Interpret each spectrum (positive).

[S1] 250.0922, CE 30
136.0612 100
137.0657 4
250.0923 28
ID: Best ion formula, uncertain: C10H12N5O3+. Elutes at 8.1 min.
Possible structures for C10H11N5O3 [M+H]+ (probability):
- Nc1ncnc2c1ncn2C1OC(CO)C2OC21 (8%)
- Nc1ncnc2c1ncn2C1OC(CO)=CC1O (7%)
- not listed (85%)

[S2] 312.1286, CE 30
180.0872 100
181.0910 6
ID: Losses from the precursor: C5H8O4 to 180.0872. [M+H]+ of C12H17N5O5; a weak lead is N2,N2-Dimethylguanosine, CN(C)c1nc2c(ncn2C2OC(CO)C(O)C2O)c(=O)[nH]1 or something close to it. Class: Purine nucleosides. Elutes at 8.1 min.
Possible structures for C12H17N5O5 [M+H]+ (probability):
- N2,N2-Dimethylguanosine, CN(C)c1nc2c(ncn2C2OC(CO)C(O)C2O)c(=O)[nH]1 (28%)
- CCNc1nc2c(=O)[nH]cnc2n1C1OC(CO)C(O)C1O (4%)
- not listed (68%)

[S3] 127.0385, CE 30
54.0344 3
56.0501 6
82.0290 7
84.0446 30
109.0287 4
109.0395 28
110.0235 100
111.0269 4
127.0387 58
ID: The ion is C6H7O3+. The spectrum may be mixed. Elutes at 8.1 min.

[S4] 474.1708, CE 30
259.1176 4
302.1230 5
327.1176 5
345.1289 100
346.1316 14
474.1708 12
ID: Likely Folinic acid, Nc1nc(=O)c2c([nH]1)NCC(CNc1ccc(C(=O)NC(CCC(=O)O)C(=O)O)cc1)N2C=O (C20H23N7O7, [M+H]+). Elutes at 8.2 min.
Possible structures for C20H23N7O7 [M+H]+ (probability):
- Folinic acid, Nc1nc(=O)c2c([nH]1)NCC(CNc1ccc(C(=O)NC(CCC(=O)O)C(=O)O)cc1)N2C=O (73%)
- CN1C(=O)c2nc(N)nc(=O)n2CC1CNc1ccc(C(=O)NC(CCC(=O)O)C(=O)O)cc1 (5%)
- 10-Formyltetrahydrofolate, Nc1nc2c(c(=O)[nH]1)NC(CN(C=O)c1ccc(C(=O)NC(CCC(=O)O)C(=O)O)cc1)CN2 (3%)
- not listed (19%)

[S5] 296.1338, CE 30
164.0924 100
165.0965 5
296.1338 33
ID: Losses from the precursor: C5H8O4 to 164.0924. [M+H]+ of C12H17N5O4; a weak lead is n6-ethyladenosine, CCNc1ncnc2c1ncn2C1OC(CO)C(O)C1O or something close to it. Class: Purine nucleosides. This scan alone may not settle the call. Elutes at 8.2 min.
Possible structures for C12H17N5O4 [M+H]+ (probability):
- N6,N6-Dimethyladenosine, CN(C)c1ncnc2c1ncn2C1OC(CO)C(O)C1O (30%)
- n6-ethyladenosine, CCNc1ncnc2c1ncn2C1OC(CO)C(O)C1O (14%)
- not listed (56%)

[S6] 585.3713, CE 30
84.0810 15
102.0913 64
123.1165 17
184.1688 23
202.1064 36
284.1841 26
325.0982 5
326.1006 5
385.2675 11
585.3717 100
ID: Best ion formula, uncertain: C30H53N2O9+. Elutes at 8.1 min.
Possible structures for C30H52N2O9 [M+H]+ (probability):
- CC1(C)CC(OC(=O)CCC(=O)OC2CC(C)(C)N(CCOC(=O)CCC(=O)O)C(C)(C)C2)CC(C)(C)N1CCO (in silico) (10%)
- not listed (90%)

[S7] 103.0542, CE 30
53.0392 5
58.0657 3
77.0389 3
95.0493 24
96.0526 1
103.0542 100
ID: The ion is C8H7+. Elutes at 8.1 min.

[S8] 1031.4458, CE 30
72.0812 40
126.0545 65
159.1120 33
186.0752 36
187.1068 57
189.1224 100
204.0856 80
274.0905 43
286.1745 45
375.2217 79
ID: By mass alone: 126.0545 C6H8NO2+, 72.0812 C4H10N+. No confident formula. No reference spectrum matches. Elutes at 8.1 min.

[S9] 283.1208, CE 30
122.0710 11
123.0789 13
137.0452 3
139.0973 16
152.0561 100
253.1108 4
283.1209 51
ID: [M+H]+ of C11H15N5O4; a weak lead is 1-Methyladenosine, Cn1cnc2c(ncn2C2OC(CO)C(O)C2O)c1=N or something close to it. The selected precursor is its M+1 isotope peak. Elutes at 8.1 min.

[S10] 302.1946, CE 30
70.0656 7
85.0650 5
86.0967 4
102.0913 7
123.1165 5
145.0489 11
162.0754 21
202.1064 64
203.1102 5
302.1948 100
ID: Likely CC1(C)CC(O)CC(C)(C)N1CCOC(=O)CCC(=O)O (C15H27NO5, [M+H]+). Elutes at 8.1 min.
Possible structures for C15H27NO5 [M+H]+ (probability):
- CC1(C)CC(O)CC(C)(C)N1CCOC(=O)CCC(=O)O (72%)
- not listed (28%)

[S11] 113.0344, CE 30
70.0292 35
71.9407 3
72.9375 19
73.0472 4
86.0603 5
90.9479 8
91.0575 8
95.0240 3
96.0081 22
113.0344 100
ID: Losses from the precursor: NH3 to 96.0081, HNCO to 70.0292. Tentatively Uracil, O=c1cc[nH]c(=O)[nH]1 (C4H4N2O2, [M+H]+). Class: Diazines. Elutes at 8.1 min.
Possible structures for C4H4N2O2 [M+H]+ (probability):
- Uracil, O=c1cc[nH]c(=O)[nH]1 (54%)
- not listed (46%)

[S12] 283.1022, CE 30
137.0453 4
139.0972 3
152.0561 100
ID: Candidate ion formulas, none certain: C12H19N4S2+, score 0.09. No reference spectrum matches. The spectrum may be mixed. Elutes at 8.1 min.

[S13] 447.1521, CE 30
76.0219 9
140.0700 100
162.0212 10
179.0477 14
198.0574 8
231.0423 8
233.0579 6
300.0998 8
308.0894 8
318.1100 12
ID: C17H27N4O8S+; most likely C17H26N4O8S as [M+H]+. No structure assigned. Class: Carboxylic acids and derivatives. Elutes at 8.1 min.

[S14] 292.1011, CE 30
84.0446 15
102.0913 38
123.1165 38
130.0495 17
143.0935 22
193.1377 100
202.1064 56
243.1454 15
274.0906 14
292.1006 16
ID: Reads as multiply charged ion. This ion alone may not settle the call. Elutes at 8.1 min.

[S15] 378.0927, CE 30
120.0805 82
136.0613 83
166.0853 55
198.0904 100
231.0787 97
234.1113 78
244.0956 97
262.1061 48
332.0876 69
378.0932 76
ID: Losses from the precursor: CH2O2 to 332.0876. By mass alone: 136.0613 C5H6N5+, 120.0805 C8H10N+. Often a marker: 136.0613 (protonated adenine), 120.0805 (phenylalanine immonium); isomers are possible. No confident formula. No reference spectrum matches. Elutes at 8.1 min.

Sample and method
Sample origin: Homo sapiens
Sample metadata: genotype: SIRT3 knockdown (shSIRT3); treatment: nicotinamide 10 mM for 6 h, then pyruvate deprivation; method: positive mode, HSS T3 reversed phase; time: 72 h pyruvate deprivation; strain: RKO; material: colorectal cancer cells
Study: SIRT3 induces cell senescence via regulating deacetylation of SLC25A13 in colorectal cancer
